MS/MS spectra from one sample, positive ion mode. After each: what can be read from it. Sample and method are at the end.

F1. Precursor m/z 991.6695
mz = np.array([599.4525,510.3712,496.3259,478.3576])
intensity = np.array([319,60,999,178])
Composition C48H101N2O14P2+; not identified further. A better scan would help confirm this. RT 7.7 min.

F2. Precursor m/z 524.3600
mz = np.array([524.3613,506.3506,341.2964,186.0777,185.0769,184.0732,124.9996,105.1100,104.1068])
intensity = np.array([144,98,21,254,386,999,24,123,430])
Ion formula probably C26H53NO7P+. The selected precursor is its M+2 isotope peak. RT 7.8 min.

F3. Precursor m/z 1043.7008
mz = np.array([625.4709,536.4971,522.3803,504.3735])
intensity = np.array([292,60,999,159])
Composition C52H105N2O14P2+; not identified further. A better scan would help confirm this. Much of the strong signal is not assigned to this ion. RT 7.8 min.

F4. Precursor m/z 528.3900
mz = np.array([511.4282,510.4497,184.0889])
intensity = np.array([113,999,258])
Ion formula probably C29H54NO7+. A better scan would help confirm this. Much of the strong signal is not assigned to this ion. RT 7.9 min.

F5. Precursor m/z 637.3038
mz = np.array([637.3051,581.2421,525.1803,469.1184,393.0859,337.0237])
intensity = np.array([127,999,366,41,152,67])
Losses from the precursor: C4H8 to 581.2421. Ion formula probably C33H51O8P2+. Another ion of the same compound would help confirm this. RT 8.1 min.

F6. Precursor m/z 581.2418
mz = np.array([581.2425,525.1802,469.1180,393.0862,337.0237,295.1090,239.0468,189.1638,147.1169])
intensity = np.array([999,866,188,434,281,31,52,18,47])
Losses from the precursor: C4H8 to 525.1802. Small ions: 147.1169 C11H15+. Formula candidates: C29H43O8P2+ (score 0.24, explains 100%). RT 8.2 min.

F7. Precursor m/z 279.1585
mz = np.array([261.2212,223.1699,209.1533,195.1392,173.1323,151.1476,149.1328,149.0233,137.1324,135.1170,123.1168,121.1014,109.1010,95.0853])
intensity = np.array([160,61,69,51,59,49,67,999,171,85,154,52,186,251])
Fragments: 149.0233 C8H5O3+, 137.1324 C10H17+, 135.1170 C10H15+, 123.1168 C9H15+, 109.1010 C8H13+, 95.0853 C7H11+. C16H23O4+; most likely C16H22O4 as [M+H]+. No structure assigned. Likely class: Benzene and substituted derivatives. RT 8.2 min.
Possible structures for C16H22O4 [M+H]+ (probability): 0.30 Dibutyl phthalate, CCCCOC(=O)c1ccccc1C(=O)OCCCC | 0.10 Diisobutyl phthalate, CC(C)COC(=O)c1ccccc1C(=O)OCC(C)C | 0.04 MEHP, CCCCC(CC)COC(=O)c1ccccc1C(=O)O | 0.56 other

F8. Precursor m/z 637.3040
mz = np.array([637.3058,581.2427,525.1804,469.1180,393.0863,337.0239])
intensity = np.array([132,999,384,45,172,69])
Losses from the precursor: C4H8 to 581.2427. Formula candidates: C29H49O15+ (score 0.52, explains 92%); C28H46N4NaO11+ (score 0.31, explains 100%). Top candidate: [M+H]+ of C29H48O15. If C29H49O15+: main product ions: 581.2427 C25H41O15+, 525.1804 C21H33O15+. RT 8.3 min.

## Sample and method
MS platform: LTQ Velos ETD
Method: LC-MS/MS lipidomics, positive mode
Run type: pooled QC
Dataset: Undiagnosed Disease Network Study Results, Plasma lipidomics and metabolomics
